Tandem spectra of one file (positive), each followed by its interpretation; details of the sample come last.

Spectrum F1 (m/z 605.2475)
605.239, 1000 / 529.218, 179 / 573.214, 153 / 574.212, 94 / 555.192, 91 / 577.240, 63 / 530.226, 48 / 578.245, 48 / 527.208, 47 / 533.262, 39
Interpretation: Best ion formula, uncertain: C35H33N4O6+. This scan alone may not settle the call. Elutes at 1277 s.

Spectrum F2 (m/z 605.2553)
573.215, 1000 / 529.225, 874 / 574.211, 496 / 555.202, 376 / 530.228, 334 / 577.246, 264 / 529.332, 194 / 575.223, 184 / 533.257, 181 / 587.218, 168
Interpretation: Precursor loses CH5N to 574.211. Elutes at 1277 s.

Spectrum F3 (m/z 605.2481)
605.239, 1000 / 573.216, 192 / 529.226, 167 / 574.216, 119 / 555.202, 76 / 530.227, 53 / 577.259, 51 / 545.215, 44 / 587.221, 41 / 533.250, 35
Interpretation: Best ion formula, uncertain: C35H33N4O6+. This scan alone may not settle the call. Estimated probability 0.73. Elutes at 1278 s.
Annotated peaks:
605.239 precursor
573.216 C34H29N4O5+ loss of CH4O
555.202 C34H27N4O4+ loss of CH6O2
545.215 C33H29N4O4+ loss of C2H4O2
533.250 C33H33N4O3+ loss of C2O3
529.226 C33H29N4O3+ loss of C2H4O3

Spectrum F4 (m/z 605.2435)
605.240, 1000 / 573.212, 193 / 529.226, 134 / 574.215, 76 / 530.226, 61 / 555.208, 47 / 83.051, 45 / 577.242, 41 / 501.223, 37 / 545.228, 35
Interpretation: Best ion formula, uncertain: C35H33N4O6+. Likely class: Tetrapyrroles and derivatives. Estimated probability 0.62. Elutes at 1278 s.
Annotated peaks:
605.240 precursor
577.242 C34H33N4O5+ loss of CO
573.212 C34H29N4O5+ loss of CH4O
529.226 C33H29N4O3+ loss of C2H4O3

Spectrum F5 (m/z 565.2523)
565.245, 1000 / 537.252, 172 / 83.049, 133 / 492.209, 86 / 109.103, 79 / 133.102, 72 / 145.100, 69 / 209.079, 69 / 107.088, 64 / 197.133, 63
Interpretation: Precursor loses CO to 537.252. Elutes at 1295 s.

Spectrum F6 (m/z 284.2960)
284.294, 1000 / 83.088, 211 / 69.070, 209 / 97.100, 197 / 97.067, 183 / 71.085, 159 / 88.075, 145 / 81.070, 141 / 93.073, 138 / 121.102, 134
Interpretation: Ion formula C18H38NO+; adduct and structure open. Estimated probability 0.99. Elutes at 1296 s.
Annotated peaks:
284.294 precursor
121.102 C9H13+ loss of C9H25NO
97.100 C7H13+ loss of C11H25NO
88.075 C4H10NO+ loss of C14H28
81.070 C6H9+
71.085 C5H11+
69.070 C5H9+

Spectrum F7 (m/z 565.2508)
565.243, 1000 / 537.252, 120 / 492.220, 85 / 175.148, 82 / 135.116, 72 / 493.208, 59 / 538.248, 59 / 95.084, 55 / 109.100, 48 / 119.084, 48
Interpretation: Precursor loses CO to 537.252. Elutes at 1298 s.

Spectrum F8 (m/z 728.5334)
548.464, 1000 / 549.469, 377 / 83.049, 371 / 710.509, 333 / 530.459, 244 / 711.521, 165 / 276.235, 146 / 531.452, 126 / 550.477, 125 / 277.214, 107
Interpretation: Probably HexCer 34:3;O4, C40H73NO10, as [M+H]+. This scan alone may not settle the call. Estimated probability 0.72. Elutes at 1305 s.
Annotated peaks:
550.477 C34H64NO4+ loss of C6H10O6
548.464 C34H62NO4+ loss of C6H12O6
531.452 C38H59O+ loss of C2H15NO9
530.459 C34H60NO3+ loss of C6H14O7
277.214 C18H29O2+
83.049 C5H7O+

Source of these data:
Listed for the study as a whole: Myoporeae, Eremophila, Bontia daphnoides, Myoporum
Mass spectrometer: micrOTOF-Q II
Study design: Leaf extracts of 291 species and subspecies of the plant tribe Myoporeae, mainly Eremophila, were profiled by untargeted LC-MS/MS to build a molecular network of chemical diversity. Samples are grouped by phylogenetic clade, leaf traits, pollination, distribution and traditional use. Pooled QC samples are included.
Material: leaf extract
Project: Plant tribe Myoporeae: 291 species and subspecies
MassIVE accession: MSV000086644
